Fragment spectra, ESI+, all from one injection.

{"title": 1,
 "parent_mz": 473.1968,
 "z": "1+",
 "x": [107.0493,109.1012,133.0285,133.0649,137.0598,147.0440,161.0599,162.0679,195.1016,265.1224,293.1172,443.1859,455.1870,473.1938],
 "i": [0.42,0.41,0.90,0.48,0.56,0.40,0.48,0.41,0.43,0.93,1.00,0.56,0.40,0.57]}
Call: Tentative composition C29H29O6+. Elutes at 279 s.
Peak formulas, by exact mass: 473.1938 = precursor | 455.1870 = C29H27O5+ (H2O lost) | 443.1859 = C28H27O5+ (CH2O lost) | 293.1172 = C19H17O3+ (C10H12O3 lost) | 265.1224 = C18H17O2+ | 195.1016 = C11H15O3+ | 162.0679 = C10H10O2+• | 161.0599 = C10H9O2+ | 147.0440 = C9H7O2+ | 137.0598 = C8H9O2+ | 133.0649 = C9H9O+ | 133.0285 = C8H5O2+ | 109.1012 = C8H13+ | 107.0493 = C7H7O+

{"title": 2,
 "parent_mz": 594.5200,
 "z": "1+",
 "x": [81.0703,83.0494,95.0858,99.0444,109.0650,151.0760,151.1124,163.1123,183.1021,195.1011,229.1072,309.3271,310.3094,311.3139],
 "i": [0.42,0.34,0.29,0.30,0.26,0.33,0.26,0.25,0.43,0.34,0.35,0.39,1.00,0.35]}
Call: Tentative formulas, best first: C35H68N3O4+, score 0.12. Fragments with one fitting formula: 163.1123 C11H15O+, 151.1124 C10H15O+, 99.0444 C5H7O2+, 95.0858 C7H11+, 81.0703 C6H9+. Elutes at 411 s.

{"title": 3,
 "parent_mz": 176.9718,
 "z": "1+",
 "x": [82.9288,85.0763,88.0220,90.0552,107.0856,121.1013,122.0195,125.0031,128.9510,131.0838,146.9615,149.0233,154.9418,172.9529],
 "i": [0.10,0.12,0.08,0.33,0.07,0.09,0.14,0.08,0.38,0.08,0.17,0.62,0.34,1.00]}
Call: Likely iron adduct ion: FeC3H7NO4+. Elutes at 540 s.

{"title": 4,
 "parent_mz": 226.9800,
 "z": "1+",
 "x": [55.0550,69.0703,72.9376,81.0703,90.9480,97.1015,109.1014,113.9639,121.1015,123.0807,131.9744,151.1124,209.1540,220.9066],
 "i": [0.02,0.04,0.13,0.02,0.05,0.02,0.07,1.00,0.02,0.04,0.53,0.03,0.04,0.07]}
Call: Likely iron adduct ion: FeC8H10NOCl+. Elutes at 540 s.

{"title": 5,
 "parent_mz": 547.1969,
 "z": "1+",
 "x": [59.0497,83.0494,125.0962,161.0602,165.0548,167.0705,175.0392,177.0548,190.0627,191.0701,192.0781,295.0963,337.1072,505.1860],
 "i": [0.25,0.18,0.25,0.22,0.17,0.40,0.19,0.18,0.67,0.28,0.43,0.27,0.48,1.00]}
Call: Tentative formulas, best first: C31H31O9+, score 0.20. Mass differences fit C2H2O to 505.1860. Fragments with one fitting formula: 59.0497 C3H7O+. Elutes at 258 s.

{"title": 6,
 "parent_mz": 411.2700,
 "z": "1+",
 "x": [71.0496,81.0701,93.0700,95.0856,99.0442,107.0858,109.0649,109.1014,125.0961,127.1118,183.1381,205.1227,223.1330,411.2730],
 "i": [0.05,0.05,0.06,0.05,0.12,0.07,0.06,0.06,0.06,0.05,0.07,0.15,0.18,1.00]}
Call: Fragments with one fitting formula: 109.1014 C8H13+, 107.0858 C8H11+, 95.0856 C7H11+, 93.0700 C7H9+, 81.0701 C6H9+, 71.0496 C4H7O+. Elutes at 270 s.

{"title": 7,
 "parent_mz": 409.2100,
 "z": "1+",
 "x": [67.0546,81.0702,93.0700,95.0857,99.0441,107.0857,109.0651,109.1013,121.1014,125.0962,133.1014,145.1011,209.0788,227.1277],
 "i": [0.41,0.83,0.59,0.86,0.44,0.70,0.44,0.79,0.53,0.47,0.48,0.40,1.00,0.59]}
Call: Fragments with one fitting formula: 145.1011 C11H13+, 109.1013 C8H13+, 107.0857 C8H11+, 95.0857 C7H11+, 93.0700 C7H9+, 81.0702 C6H9+, 67.0546 C5H7+. Elutes at 294 s.

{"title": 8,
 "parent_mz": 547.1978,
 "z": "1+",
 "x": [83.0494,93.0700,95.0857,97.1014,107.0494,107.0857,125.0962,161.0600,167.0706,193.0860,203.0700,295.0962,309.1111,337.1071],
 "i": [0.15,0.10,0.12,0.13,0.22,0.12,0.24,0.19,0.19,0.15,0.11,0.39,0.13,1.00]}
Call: Fragments with one fitting formula: 107.0857 C8H11+, 97.1014 C7H13+, 95.0857 C7H11+, 93.0700 C7H9+. Elutes at 284 s.

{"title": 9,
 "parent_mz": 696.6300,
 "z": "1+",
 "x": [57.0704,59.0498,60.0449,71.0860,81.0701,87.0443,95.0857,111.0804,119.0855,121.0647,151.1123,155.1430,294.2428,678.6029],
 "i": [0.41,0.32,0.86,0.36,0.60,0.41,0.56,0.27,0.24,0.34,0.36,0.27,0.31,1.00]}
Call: Fragments with one fitting formula: 151.1123 C10H15O+, 119.0855 C9H11+, 95.0857 C7H11+, 87.0443 C4H7O2+, 81.0701 C6H9+, 71.0860 C5H11+, 60.0449 C2H6NO+, 59.0498 C3H7O+, 57.0704 C4H9+. Elutes at 428 s.

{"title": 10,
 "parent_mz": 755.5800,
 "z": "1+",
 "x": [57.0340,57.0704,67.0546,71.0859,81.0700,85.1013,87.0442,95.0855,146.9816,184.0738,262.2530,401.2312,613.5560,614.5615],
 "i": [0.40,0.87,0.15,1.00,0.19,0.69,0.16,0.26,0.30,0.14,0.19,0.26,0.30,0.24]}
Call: Tentative formulas, best first: C42H79N2O9+, score 0.15. Mass differences fit C2H8NO4P to 614.5615. Fragments with one fitting formula: 95.0855 C7H11+, 87.0442 C4H7O2+, 85.1013 C6H13+, 81.0700 C6H9+, 71.0859 C5H11+, 67.0546 C5H7+, 57.0704 C4H9+, 57.0340 C3H5O+. Elutes at 460 s.

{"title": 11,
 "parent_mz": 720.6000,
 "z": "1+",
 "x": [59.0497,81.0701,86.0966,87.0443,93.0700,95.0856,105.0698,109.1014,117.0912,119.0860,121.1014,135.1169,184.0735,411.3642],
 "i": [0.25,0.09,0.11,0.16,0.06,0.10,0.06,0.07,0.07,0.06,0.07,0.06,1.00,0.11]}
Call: Tentative formulas, best first: C39H83N3O6P+, score 0.10. Fragments with one fitting formula: 135.1169 C10H15+, 119.0860 C9H11+, 109.1014 C8H13+, 105.0698 C8H9+, 95.0856 C7H11+, 93.0700 C7H9+, 87.0443 C4H7O2+, 86.0966 C5H12N+, 81.0701 C6H9+, 59.0497 C3H7O+. Elutes at 424 s.

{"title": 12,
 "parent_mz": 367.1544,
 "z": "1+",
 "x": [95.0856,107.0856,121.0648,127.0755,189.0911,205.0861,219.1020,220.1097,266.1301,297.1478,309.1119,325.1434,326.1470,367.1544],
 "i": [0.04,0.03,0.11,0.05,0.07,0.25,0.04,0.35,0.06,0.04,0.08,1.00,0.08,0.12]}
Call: Tentative composition C22H23O5+. Elutes at 281 s.
Peak formulas, by exact mass: 367.1544 = precursor | 325.1434 = C20H21O4+ (C2H2O lost) | 309.1119 = C19H17O4+ (C3H6O lost) | 297.1478 = C19H21O3+ (C3H2O2 lost) | 220.1097 = C13H16O3+• | 205.0861 = C12H13O3+ (C10H10O2 lost) | 189.0911 = C12H13O2+ (C10H10O3 lost) | 127.0755 = C7H11O2+ | 121.0648 = C8H9O+

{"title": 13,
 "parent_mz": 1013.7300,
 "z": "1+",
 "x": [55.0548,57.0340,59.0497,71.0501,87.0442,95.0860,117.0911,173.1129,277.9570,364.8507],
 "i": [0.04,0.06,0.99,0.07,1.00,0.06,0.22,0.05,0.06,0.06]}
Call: Fragments with one fitting formula: 95.0860 C7H11+, 87.0442 C4H7O2+, 71.0501 C4H7O+, 59.0497 C3H7O+, 57.0340 C3H5O+. Elutes at 425 s.

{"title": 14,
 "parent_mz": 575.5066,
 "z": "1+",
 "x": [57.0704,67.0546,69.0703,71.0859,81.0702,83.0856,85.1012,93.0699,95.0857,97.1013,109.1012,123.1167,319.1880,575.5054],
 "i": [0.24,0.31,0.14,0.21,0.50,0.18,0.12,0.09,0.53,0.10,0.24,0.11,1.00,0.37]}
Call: Fragments with one fitting formula: 123.1167 C9H15+, 109.1012 C8H13+, 97.1013 C7H13+, 95.0857 C7H11+, 93.0699 C7H9+, 85.1012 C6H13+, 83.0856 C6H11+, 81.0702 C6H9+, 71.0859 C5H11+, 69.0703 C5H9+, 67.0546 C5H7+, 57.0704 C4H9+. Elutes at 393 s.

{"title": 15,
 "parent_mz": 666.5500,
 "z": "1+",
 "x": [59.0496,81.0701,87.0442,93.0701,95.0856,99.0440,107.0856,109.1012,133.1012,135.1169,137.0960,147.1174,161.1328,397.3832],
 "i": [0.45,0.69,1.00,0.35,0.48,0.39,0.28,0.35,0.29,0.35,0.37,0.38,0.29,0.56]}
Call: Tentative formulas, best first: C36H76NO9+, score 0.43. Fragments with one fitting formula: 161.1328 C12H17+, 147.1174 C11H15+, 135.1169 C10H15+, 109.1012 C8H13+, 107.0856 C8H11+, 95.0856 C7H11+, 93.0701 C7H9+, 87.0442 C4H7O2+, 81.0701 C6H9+, 59.0496 C3H7O+. Elutes at 456 s.

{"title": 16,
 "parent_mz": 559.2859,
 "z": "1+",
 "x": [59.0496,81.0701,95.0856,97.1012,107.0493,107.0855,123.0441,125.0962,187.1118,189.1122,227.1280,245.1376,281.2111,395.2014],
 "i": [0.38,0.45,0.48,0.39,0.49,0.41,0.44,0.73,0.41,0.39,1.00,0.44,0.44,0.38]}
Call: Tentative formulas, best first: C38H39O4+, score 0.16. Fragments with one fitting formula: 107.0855 C8H11+, 97.1012 C7H13+, 95.0856 C7H11+, 81.0701 C6H9+, 59.0496 C3H7O+. Elutes at 310 s.

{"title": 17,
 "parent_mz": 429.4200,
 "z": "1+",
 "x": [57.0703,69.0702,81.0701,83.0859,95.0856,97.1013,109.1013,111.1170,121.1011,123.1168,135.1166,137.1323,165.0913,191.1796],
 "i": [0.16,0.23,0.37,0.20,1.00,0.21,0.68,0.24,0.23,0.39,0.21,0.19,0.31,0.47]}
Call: Tentative formulas, best first: C29H53N2+, score 0.49. Fragments with one fitting formula: 137.1323 C10H17+, 135.1166 C10H15+, 123.1168 C9H15+, 111.1170 C8H15+, 109.1013 C8H13+, 97.1013 C7H13+, 95.0856 C7H11+, 83.0859 C6H11+, 81.0701 C6H9+, 69.0702 C5H9+, 57.0703 C4H9+. Elutes at 397 s.

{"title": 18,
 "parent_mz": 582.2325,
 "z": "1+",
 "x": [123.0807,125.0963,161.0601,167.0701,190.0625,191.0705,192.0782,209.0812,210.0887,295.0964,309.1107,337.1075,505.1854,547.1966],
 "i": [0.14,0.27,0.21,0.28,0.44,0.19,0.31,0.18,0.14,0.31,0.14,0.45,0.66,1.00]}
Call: Tentative formulas, best first: C31H36NO10+, score 0.15. Mass differences fit H2O + NH3 to 547.1966. Elutes at 261 s.

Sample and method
Organism: Homo sapiens
MS platform: Q Exactive
Extract: ethanol-water (9:1)
Material: arm skin
Clinical group: healthy
Method: C18 positive ESI, Q Exactive
Title: Amerindians UrbanizationGradient
